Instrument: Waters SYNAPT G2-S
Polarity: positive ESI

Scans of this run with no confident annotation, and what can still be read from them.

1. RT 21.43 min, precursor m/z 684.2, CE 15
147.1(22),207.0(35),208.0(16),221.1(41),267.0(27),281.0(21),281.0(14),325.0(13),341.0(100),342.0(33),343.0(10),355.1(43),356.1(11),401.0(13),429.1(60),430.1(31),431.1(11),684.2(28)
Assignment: Reads as siloxane background ion. A better scan would help confirm this.

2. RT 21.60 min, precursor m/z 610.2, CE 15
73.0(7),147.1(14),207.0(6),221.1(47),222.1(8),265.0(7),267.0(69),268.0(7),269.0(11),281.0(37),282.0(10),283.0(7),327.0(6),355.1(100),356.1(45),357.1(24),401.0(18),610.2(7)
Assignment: Reads as siloxane background ion. A better scan would help confirm this.

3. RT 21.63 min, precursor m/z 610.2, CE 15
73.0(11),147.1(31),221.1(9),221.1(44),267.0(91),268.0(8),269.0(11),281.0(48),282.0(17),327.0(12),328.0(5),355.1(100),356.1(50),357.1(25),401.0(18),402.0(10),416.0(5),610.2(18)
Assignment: Reads as siloxane background ion. A better scan would help confirm this.

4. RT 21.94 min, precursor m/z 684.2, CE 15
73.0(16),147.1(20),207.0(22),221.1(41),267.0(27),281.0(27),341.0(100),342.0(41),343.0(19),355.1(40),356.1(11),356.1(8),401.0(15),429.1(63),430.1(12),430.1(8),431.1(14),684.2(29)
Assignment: Reads as siloxane background ion. A better scan would help confirm this.

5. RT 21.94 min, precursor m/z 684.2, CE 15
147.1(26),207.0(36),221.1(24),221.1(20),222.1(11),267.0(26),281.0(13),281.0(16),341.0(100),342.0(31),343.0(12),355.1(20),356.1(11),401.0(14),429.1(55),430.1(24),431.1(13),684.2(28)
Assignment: Reads as siloxane background ion. A better scan would help confirm this.

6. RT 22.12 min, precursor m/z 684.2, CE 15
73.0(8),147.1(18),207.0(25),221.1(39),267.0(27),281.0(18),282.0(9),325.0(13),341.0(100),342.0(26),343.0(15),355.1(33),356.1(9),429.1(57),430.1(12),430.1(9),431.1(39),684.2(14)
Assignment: Reads as siloxane background ion. A better scan would help confirm this.

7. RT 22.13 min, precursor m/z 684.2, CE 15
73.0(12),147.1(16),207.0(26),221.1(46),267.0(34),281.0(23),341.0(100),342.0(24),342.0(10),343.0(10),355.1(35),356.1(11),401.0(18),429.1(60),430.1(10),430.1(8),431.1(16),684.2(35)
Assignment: Reads as siloxane background ion. A better scan would help confirm this.

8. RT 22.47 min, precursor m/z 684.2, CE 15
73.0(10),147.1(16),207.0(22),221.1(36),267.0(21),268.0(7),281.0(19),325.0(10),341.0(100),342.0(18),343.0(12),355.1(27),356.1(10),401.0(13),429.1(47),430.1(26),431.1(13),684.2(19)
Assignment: Reads as siloxane background ion. A better scan would help confirm this.

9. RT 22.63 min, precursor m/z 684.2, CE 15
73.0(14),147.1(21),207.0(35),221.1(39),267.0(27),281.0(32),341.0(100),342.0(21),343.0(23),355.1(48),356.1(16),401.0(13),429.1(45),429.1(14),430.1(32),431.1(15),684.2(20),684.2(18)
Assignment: Reads as siloxane background ion. A better scan would help confirm this.

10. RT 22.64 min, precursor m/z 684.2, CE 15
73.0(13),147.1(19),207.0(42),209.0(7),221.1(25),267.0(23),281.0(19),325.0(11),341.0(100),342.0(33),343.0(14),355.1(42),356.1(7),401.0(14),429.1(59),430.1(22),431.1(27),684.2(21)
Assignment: Reads as siloxane background ion. A better scan would help confirm this.

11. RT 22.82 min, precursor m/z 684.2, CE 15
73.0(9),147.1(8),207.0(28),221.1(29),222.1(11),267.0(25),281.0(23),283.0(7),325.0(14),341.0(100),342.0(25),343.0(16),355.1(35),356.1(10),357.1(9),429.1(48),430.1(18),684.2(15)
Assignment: Reads as siloxane background ion. A better scan would help confirm this.

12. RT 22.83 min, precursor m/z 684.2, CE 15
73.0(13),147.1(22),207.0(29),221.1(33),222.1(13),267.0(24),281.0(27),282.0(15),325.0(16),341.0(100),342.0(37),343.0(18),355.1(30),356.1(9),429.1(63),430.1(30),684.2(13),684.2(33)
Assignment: Reads as siloxane background ion. A better scan would help confirm this.

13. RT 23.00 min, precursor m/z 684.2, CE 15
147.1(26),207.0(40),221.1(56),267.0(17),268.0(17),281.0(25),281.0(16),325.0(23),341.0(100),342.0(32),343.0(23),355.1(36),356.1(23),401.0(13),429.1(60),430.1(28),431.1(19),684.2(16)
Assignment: Reads as siloxane background ion. A better scan would help confirm this.

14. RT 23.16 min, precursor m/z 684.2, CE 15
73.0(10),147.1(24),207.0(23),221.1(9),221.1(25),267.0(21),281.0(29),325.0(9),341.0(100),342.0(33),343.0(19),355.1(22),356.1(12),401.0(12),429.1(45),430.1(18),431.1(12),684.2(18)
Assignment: Reads as siloxane background ion. A better scan would help confirm this.

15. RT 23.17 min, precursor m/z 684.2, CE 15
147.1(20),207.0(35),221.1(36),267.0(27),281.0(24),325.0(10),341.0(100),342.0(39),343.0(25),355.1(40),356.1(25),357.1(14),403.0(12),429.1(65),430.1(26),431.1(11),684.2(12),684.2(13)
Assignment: Reads as siloxane background ion. A better scan would help confirm this.

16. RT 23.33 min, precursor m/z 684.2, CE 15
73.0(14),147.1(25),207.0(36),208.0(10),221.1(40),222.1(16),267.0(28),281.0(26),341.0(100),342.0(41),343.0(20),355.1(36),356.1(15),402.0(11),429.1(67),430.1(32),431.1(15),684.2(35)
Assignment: Reads as siloxane background ion. A better scan would help confirm this.

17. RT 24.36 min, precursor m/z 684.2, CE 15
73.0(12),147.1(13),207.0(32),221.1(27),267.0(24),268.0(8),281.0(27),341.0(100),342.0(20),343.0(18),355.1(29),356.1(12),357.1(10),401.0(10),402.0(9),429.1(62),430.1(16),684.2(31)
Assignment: Reads as siloxane background ion. A better scan would help confirm this.

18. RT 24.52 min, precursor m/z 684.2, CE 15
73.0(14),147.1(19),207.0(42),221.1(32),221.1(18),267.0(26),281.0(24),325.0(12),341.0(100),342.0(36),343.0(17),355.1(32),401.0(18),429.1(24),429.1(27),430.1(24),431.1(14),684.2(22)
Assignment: Reads as siloxane background ion. A better scan would help confirm this.

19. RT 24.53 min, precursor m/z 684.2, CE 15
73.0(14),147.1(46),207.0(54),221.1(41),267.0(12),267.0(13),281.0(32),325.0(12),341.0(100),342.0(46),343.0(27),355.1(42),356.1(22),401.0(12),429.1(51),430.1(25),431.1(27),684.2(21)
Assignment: Reads as siloxane background ion. A better scan would help confirm this.

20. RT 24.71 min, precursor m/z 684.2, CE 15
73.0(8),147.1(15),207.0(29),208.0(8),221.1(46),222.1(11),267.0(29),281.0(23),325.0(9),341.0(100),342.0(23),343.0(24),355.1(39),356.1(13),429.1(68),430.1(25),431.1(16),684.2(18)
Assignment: Reads as siloxane background ion. A better scan would help confirm this.

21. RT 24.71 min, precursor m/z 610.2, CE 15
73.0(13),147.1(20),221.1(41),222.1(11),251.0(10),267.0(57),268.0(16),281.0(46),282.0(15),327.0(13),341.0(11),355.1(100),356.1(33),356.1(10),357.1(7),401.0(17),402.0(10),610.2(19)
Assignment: Reads as siloxane background ion. A better scan would help confirm this.

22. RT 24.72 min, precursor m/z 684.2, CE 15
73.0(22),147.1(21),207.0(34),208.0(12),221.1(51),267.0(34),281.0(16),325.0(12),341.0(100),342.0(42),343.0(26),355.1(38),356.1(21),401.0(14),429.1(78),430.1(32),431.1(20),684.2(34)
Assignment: Reads as siloxane background ion. A better scan would help confirm this.

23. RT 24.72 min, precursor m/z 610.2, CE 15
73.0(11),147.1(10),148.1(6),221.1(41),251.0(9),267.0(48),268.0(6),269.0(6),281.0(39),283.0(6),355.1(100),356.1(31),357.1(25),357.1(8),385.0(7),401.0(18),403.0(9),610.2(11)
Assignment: Reads as siloxane background ion. A better scan would help confirm this.

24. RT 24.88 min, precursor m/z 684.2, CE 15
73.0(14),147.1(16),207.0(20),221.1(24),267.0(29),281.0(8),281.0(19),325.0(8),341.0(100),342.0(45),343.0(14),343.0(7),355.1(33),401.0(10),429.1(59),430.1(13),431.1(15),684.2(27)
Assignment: Reads as siloxane background ion. A better scan would help confirm this.

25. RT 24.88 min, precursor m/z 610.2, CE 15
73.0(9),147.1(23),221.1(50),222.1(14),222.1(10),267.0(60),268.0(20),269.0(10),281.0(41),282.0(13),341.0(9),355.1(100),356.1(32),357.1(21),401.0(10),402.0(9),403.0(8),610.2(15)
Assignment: Reads as siloxane background ion. A better scan would help confirm this.

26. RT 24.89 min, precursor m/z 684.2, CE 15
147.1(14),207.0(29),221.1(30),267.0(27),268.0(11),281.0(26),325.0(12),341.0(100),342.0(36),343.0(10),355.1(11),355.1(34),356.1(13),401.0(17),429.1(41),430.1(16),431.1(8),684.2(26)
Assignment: Reads as siloxane background ion. A better scan would help confirm this.
